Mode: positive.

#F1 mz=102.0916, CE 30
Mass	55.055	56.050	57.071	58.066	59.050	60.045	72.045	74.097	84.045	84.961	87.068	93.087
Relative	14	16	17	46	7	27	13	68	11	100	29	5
ann	C4H7+ (loss of CH5NO)	C3H6N+ (loss of C2H6O)	C4H9+ (loss of CH3NO)	C3H8N+ (loss of C2H4O)	C3H7O+ (loss of C2H5N)	C2H6NO+ (loss of C3H6)	C3H6NO+ (loss of C2H6)	C4H12N+ (loss of CO)	-	-	-	-
Result: Ion formula probably C5H12NO+. (p = 0.84). RT 25.4 min.

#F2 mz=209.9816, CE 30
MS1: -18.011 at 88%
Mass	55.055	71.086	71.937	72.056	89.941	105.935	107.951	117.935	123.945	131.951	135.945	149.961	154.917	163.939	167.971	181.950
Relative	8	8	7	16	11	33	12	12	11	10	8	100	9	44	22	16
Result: Reads as inorganic or metal-containing ion. (p = 0.80). RT 25.4 min.

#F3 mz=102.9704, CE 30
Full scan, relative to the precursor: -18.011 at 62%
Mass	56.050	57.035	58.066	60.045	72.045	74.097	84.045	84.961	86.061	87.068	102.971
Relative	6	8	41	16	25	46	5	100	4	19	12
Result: Precursor loses H2O to 84.961. RT 25.4 min.

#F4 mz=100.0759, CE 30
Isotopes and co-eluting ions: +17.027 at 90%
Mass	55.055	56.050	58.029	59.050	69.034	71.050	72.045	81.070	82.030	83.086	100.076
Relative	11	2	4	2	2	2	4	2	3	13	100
ann	C4H7+ (loss of CH3NO)	C3H6N+ (loss of C2H4O)	C2H4NO+ (loss of C3H6)	C3H7O+ (loss of C2H3N)	C4H5O+ (loss of CH5N)	C4H7O+ (loss of CH3N)	C3H6NO+ (loss of C2H4)	-	-	-	precursor
Result: Ion formula probably C5H10NO+. (p = 0.85). RT 25.4 min.

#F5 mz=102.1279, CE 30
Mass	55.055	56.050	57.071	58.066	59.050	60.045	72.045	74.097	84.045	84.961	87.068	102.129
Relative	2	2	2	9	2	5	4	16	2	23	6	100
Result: Composition C6H16N+; not identified further. A better scan would help confirm this. RT 25.5 min.

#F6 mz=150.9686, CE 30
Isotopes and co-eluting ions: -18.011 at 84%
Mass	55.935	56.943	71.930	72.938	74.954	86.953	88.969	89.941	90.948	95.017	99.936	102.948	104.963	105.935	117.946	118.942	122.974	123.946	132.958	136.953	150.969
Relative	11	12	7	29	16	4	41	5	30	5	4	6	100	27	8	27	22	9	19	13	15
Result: Reads as inorganic or metal-containing ion. (p = 0.80). RT 25.5 min.

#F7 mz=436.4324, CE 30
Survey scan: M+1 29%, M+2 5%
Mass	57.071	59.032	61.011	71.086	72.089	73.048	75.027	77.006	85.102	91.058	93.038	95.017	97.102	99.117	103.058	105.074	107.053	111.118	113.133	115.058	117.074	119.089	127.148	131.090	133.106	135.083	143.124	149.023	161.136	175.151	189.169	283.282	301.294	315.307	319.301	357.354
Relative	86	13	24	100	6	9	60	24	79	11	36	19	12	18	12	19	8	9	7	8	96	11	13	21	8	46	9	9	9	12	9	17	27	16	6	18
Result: Small ions: 113.133 C8H17+, 111.118 C8H15+, 99.117 C7H15+, 97.102 C7H13+, 85.102 C6H13+, 71.086 C5H11+. RT 25.5 min.

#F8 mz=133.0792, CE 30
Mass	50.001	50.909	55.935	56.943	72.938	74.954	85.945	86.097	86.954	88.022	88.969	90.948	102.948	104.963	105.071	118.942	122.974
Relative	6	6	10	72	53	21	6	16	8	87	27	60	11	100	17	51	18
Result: Ion formula probably C5H13N2S+. Some main peaks are unassigned, so the spectrum may be mixed. The spectrum may be mixed. RT 25.5 min.

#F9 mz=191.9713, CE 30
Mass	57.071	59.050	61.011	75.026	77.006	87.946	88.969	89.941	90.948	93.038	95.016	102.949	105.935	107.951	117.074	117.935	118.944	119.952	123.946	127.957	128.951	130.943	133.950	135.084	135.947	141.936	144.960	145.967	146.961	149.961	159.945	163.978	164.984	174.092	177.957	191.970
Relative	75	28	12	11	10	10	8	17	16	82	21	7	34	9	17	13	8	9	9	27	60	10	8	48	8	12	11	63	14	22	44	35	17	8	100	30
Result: Reads as inorganic or metal-containing ion. (p = 0.80). RT 25.5 min.

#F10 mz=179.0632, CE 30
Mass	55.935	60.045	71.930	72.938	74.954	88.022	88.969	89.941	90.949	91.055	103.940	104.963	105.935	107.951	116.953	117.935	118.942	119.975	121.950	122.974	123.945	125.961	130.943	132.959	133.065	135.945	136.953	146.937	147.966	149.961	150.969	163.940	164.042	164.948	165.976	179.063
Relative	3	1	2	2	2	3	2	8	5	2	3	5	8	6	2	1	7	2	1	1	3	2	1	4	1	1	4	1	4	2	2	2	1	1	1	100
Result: Reads as inorganic or metal-containing ion. (p = 0.80). RT 25.5 min.

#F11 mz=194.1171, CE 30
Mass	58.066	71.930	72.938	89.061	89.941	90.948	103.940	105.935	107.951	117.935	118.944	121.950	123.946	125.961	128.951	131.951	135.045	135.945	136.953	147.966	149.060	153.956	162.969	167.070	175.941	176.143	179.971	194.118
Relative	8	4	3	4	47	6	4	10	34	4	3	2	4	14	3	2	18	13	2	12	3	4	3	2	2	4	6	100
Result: Ion formula probably C11H16NO2+. Some main peaks are unassigned, so the spectrum may be mixed. The spectrum may be mixed. RT 25.5 min.

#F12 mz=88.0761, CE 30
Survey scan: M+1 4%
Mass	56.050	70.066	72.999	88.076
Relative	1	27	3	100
ann	C3H6N+ (loss of CH4O)	C4H8N+ (loss of H2O)	-	precursor
Result: Composition C4H10NO+; not identified further. (p = 0.92). RT 25.5 min.
Structure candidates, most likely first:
  Diethanolamine, OCCNCCO as [M+H-H2O]+ 0.28
  1,2-dimethylaziridin-2-ol, CN1CC1(C)O as [M+H]+ 0.05
  2-(1-Aziridinyl)ethanol, OCCN1CC1 as [M+H]+ 0.04
  none of these 0.63

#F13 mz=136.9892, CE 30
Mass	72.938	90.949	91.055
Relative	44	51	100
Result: Reads as inorganic or metal-containing ion. A better scan would help confirm this. (p = 0.78). RT 25.5 min.

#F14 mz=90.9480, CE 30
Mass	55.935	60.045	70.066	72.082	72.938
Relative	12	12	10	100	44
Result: Precursor loses H2O to 72.938. RT 25.5 min.

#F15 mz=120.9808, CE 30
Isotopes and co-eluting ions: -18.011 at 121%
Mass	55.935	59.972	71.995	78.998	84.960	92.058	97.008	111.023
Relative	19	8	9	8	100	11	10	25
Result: Reads as calcium adduct ion (CaC2H4NONa+). A better scan would help confirm this. (p = 0.72). RT 25.5 min.

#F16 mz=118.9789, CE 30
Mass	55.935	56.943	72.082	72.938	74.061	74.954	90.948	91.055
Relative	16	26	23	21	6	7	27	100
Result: Reads as inorganic or metal-containing ion. A better scan would help confirm this. (p = 0.78). RT 25.6 min.

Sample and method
Organism: Homo sapiens
Acquired on: Agilent 6545 QTOF
Extract: 80% methanol
Material: breast cancer cells
Strain: MDA-MB-231
Genotype: KDM2B knockdown (shKDM2B)
This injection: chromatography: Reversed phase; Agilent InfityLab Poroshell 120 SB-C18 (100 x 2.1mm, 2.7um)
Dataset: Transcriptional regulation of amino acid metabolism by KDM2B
